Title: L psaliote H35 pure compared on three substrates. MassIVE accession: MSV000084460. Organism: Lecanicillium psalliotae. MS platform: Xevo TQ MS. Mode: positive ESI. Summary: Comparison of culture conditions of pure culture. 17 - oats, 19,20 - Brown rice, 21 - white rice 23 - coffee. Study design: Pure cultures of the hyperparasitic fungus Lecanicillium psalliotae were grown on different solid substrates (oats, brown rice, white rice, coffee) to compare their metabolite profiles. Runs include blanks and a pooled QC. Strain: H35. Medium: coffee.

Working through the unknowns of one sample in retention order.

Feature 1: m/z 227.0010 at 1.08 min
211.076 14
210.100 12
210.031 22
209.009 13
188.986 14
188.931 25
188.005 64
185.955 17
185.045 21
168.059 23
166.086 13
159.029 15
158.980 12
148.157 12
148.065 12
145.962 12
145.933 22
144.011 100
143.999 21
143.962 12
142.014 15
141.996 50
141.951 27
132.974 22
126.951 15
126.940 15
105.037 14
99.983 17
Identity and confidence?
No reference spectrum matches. No confident formula.

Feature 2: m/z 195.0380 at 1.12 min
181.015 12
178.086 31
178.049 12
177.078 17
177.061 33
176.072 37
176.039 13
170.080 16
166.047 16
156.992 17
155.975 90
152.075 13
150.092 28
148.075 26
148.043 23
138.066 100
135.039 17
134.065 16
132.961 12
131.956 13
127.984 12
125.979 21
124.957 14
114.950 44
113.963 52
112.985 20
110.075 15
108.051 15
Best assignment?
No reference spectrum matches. No confident formula.

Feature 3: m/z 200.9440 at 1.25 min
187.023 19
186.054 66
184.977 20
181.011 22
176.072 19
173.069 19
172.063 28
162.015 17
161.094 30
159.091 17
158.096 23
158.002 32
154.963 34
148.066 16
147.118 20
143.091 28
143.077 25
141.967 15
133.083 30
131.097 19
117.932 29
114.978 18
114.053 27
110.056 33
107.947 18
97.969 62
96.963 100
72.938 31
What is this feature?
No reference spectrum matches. No confident formula.

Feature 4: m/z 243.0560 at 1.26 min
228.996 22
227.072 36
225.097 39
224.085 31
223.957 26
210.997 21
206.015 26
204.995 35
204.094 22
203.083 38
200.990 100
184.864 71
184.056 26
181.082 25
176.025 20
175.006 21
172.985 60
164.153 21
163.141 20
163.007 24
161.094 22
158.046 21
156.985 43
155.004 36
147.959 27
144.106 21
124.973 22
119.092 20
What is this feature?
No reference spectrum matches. No confident formula.

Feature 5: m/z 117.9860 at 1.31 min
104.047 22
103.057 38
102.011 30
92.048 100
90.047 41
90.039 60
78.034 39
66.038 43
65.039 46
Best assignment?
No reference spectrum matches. No confident formula.

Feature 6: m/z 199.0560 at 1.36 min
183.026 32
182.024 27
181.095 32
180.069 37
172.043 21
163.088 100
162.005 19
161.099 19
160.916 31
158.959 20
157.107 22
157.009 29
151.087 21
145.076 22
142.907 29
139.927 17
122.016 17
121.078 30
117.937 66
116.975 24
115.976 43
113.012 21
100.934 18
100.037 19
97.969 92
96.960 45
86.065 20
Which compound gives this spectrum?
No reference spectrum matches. No confident formula. Neutral losses: C3H6 to 157.009.

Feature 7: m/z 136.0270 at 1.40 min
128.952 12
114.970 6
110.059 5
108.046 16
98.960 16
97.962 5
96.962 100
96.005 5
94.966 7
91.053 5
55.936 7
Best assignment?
Likely inorganic or metal-containing ion. Confidence 0.80.

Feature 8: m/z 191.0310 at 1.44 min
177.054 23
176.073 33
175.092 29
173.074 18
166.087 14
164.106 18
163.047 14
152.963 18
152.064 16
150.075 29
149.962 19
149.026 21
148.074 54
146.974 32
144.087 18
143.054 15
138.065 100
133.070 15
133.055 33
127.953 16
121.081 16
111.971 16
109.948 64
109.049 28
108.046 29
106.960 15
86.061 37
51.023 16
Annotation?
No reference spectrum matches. No confident formula. Low-mass fragments fit 51.023 C4H3+.

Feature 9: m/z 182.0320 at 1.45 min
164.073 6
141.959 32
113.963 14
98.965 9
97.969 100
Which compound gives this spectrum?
Likely inorganic or metal-containing ion. Confidence 0.80.

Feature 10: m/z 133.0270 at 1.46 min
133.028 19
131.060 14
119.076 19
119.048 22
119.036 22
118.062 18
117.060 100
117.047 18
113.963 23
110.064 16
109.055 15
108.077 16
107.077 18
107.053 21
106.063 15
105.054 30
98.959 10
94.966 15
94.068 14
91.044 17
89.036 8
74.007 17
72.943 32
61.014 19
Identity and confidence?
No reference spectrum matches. No confident formula.

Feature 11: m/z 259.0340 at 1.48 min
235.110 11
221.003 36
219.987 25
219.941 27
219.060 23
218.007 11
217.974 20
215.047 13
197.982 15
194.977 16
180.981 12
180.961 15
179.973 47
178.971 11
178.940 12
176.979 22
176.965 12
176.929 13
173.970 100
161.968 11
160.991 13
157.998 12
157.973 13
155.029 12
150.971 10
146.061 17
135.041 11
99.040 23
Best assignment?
Likely inorganic or metal-containing ion. Confidence 0.65.

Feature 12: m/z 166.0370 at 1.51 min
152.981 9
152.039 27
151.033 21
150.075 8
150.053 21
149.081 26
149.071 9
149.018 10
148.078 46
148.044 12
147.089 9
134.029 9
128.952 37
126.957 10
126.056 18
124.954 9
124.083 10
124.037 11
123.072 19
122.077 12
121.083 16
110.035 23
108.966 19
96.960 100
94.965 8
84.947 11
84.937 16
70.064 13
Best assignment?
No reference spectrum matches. No confident formula. Low-mass fragments fit 110.035 C4H4N3O+.

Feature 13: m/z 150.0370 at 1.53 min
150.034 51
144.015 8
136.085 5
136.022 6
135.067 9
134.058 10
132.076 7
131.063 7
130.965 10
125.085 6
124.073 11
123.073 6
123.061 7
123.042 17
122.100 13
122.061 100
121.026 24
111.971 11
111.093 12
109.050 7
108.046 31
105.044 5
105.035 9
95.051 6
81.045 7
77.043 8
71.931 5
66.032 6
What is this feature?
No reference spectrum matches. No confident formula.

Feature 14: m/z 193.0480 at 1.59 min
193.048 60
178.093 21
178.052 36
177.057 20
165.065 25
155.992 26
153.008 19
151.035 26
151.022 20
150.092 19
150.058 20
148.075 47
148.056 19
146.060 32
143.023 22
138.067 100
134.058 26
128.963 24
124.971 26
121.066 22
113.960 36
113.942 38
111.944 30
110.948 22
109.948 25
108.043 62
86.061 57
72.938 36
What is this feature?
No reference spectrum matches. No confident formula. Low-mass fragments fit 121.066 C8H9O+.

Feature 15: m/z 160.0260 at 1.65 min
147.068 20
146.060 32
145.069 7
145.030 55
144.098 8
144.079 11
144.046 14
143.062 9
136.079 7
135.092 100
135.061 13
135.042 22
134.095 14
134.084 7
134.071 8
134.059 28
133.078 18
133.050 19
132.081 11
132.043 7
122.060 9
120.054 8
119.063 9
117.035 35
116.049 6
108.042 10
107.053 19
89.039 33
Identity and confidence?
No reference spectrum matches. No confident formula.

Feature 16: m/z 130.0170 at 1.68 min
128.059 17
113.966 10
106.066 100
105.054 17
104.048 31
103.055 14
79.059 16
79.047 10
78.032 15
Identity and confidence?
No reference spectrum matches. No confident formula.

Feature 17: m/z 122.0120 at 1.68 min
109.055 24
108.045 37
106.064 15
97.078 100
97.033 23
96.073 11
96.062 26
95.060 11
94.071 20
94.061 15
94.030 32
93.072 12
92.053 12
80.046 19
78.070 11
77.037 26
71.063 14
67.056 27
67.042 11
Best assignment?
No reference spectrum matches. No confident formula.

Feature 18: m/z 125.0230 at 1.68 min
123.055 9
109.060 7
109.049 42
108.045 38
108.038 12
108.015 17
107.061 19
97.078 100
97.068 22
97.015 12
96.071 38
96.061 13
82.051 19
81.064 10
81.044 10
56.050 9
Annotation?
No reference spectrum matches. No confident formula.

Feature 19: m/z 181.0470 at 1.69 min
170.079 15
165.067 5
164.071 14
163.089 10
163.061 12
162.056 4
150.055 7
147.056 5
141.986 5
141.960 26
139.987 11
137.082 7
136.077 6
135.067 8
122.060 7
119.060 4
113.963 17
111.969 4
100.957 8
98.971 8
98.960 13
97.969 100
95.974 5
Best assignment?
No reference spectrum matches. No confident formula.
